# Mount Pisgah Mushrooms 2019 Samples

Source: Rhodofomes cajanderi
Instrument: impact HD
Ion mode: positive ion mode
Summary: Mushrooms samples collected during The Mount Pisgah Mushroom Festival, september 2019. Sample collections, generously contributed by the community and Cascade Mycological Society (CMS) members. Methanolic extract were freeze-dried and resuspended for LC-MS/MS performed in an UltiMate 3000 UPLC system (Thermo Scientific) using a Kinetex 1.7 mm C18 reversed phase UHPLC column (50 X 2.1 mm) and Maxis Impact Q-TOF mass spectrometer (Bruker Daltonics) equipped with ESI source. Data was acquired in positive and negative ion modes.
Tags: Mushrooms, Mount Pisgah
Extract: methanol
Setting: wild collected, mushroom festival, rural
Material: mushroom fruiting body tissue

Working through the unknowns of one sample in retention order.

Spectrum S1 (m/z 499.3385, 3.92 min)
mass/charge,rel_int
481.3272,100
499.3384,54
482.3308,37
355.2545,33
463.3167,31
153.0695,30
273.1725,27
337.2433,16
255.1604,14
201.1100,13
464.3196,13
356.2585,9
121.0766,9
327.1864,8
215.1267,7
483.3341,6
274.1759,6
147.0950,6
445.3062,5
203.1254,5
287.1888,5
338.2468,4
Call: Losses from the precursor: H2O to 481.3272, 2 H2O to 463.3167.

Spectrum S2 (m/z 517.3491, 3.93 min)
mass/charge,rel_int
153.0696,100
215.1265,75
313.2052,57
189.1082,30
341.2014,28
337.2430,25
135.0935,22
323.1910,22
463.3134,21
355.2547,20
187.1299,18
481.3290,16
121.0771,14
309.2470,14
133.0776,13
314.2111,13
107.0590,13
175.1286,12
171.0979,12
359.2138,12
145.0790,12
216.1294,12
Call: Not annotated.

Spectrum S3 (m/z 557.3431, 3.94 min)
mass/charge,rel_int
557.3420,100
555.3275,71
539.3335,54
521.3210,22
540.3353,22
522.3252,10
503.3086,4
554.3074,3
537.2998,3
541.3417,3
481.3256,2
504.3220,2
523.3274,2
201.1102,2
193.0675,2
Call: Losses from the precursor: H2O to 539.3335, 2 H2O to 521.3210.

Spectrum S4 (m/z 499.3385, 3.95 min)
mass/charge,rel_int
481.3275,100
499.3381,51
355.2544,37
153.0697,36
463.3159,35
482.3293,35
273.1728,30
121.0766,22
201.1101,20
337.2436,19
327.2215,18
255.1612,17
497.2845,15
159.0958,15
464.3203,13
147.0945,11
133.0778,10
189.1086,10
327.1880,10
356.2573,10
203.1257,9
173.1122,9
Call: Losses from the precursor: H2O to 481.3275, 2 H2O to 463.3159.

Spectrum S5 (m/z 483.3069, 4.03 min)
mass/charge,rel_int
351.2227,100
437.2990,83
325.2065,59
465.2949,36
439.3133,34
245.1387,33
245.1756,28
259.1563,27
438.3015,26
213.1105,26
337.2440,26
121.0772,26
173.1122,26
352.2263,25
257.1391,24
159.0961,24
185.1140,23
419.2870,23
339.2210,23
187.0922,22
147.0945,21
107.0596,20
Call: Losses from the precursor: H2O to 465.2949, CH2O2 to 437.2990. Low-mass fragments fit 107.0596 C6H7N2+.

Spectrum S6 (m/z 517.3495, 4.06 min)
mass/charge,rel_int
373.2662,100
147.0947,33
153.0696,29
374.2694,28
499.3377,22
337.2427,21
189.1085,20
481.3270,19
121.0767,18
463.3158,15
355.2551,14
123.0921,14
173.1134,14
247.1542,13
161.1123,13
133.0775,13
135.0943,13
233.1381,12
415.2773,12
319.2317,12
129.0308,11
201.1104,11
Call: Losses from the precursor: H2O to 499.3377, 2 H2O to 481.3270, 3 H2O to 463.3158. Low-mass fragments fit 123.0921 C7H11N2+.

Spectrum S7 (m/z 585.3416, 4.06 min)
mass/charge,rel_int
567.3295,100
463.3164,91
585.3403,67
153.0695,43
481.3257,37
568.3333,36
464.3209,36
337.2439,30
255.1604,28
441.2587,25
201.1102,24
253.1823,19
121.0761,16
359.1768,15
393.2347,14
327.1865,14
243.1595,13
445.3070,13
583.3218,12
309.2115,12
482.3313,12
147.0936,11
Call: Losses from the precursor: H2O to 567.3295. Low-mass fragments fit 121.0761 C7H9N2+.

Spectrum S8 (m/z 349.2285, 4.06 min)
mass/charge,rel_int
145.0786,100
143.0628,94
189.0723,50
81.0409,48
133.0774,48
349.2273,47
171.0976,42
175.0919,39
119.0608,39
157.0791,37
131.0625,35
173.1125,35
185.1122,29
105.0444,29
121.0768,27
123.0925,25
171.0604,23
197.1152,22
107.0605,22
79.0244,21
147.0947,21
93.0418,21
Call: Low-mass fragments fit 123.0925 C7H11N2+, 119.0608 C7H7N2+, 107.0605 C6H7N2+, 105.0444 C6H5N2+.

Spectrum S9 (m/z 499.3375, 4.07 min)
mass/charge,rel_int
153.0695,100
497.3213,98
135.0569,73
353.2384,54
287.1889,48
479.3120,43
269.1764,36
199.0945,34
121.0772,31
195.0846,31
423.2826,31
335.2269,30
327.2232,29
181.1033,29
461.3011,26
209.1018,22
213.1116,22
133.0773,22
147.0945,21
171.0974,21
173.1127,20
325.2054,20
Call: Not annotated.

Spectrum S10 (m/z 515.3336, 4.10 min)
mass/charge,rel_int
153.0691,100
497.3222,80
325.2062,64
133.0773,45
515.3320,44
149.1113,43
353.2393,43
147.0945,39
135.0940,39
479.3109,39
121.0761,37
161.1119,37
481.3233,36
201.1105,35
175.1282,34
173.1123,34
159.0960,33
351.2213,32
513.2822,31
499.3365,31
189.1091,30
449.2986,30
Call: Losses from the precursor: H2O to 497.3222, 2 H2O to 479.3109. Low-mass fragments fit 121.0761 C7H9N2+.

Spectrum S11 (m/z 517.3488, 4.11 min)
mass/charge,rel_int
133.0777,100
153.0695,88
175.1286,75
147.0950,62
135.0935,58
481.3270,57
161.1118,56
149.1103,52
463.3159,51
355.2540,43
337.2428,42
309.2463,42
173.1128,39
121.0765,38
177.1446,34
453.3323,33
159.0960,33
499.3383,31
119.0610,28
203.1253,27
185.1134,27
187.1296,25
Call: Losses from the precursor: H2O to 499.3383, 2 H2O to 481.3270, 3 H2O to 463.3159, CH2O2 + H2O to 453.3323.

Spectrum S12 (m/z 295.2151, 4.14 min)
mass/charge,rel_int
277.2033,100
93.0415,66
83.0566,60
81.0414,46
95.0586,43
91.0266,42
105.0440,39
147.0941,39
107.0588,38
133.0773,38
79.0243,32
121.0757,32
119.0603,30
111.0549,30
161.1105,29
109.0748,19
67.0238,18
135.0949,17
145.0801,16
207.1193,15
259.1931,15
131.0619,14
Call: Losses from the precursor: H2O to 277.2033, 2 H2O to 259.1931. Low-mass fragments fit 121.0757 C7H9N2+, 119.0603 C7H7N2+, 105.0440 C6H5N2+.

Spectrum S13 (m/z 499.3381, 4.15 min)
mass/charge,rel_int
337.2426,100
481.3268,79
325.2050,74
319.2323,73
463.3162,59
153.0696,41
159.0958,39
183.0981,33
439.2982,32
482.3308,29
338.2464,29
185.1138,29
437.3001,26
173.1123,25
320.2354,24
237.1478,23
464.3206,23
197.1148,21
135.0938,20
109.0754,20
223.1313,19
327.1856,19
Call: Losses from the precursor: H2O to 481.3268, 2 H2O to 463.3162. Low-mass fragments fit 109.0754 C6H9N2+.

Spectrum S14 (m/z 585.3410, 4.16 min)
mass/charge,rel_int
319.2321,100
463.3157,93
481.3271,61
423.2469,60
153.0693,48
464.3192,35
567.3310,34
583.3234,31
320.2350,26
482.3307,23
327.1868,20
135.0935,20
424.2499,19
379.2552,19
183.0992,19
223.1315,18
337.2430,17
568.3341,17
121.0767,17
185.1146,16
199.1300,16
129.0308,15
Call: Losses from the precursor: H2O to 567.3310.

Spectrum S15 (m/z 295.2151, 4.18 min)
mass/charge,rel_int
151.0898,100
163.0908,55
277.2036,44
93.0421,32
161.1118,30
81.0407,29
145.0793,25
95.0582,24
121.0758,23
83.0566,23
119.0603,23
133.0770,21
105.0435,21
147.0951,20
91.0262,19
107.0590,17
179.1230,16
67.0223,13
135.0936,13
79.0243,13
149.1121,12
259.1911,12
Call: Losses from the precursor: H2O to 277.2036. Low-mass fragments fit 121.0758 C7H9N2+, 119.0603 C7H7N2+.

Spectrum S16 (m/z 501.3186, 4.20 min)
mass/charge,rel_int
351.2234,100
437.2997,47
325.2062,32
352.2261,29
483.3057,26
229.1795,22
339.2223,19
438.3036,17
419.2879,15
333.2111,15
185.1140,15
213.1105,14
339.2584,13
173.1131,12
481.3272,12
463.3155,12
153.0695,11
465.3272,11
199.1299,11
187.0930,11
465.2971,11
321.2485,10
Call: Losses from the precursor: H2O to 483.3057, 2 H2O to 465.2971, CH2O2 + H2O to 437.2997.

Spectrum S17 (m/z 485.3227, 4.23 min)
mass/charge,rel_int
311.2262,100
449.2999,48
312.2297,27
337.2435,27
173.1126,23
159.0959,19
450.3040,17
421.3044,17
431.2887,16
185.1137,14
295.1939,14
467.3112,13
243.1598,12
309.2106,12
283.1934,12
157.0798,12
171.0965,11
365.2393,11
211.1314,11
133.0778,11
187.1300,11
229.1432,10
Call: Losses from the precursor: H2O to 467.3112, 2 H2O to 449.2999, 3 H2O to 431.2887, CH2O2 + H2O to 421.3044.

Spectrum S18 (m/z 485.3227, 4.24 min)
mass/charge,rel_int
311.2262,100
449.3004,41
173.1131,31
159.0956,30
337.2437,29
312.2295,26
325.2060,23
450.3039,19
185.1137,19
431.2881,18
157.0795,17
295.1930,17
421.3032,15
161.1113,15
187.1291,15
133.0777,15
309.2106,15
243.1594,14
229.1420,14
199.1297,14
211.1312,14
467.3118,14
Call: Losses from the precursor: H2O to 467.3118, 2 H2O to 449.3004, 3 H2O to 431.2881.

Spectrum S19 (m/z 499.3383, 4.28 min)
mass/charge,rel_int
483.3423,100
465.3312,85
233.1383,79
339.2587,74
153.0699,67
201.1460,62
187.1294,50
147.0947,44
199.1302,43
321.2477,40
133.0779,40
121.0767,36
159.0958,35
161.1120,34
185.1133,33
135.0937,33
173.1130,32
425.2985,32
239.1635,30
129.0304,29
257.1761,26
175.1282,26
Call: No annotation.

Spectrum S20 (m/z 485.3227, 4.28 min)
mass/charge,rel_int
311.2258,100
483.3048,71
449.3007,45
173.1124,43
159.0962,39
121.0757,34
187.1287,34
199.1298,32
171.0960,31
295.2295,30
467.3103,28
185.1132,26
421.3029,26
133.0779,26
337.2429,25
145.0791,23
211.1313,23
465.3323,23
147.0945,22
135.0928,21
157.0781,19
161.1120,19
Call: Losses from the precursor: H2O to 467.3103, 2 H2O to 449.3007. Low-mass fragments fit 121.0757 C7H9N2+.

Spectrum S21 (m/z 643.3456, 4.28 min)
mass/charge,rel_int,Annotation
539.3320,100,C31H48NaO6+ (loss of C3H4O4)
599.3561,47,C33H52NaO8+ (loss of CO2)
643.3455,44,C34H52NaO10+ (precursor)
540.3362,35,
597.3380,25,C33H50NaO8+ (loss of CH2O2)
521.3222,25,C31H46NaO5+ (loss of C3H6O5)
600.3586,21,
641.3289,19,
522.3235,12,
537.3181,10,
598.3451,9,
511.3004,9,C29H44NaO6+ (loss of C5H8O4)
541.3382,6,
581.3441,6,C33H50NaO7+ (loss of CH2O3)
557.3137,5,C32H45O8+ (loss of C2H7NaO2)
538.3168,5,
601.3547,4,
512.3047,4,
582.3481,3,
640.3175,3,
596.3331,3,
519.3068,3,
Call: Ion formula probably C34H52NaO10+. (p = 0.83)

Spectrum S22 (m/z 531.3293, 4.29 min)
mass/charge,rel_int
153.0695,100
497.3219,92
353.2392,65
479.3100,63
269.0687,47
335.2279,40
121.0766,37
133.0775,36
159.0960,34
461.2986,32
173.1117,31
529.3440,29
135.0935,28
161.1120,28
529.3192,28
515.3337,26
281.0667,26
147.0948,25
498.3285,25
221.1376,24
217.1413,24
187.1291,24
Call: Unknown.
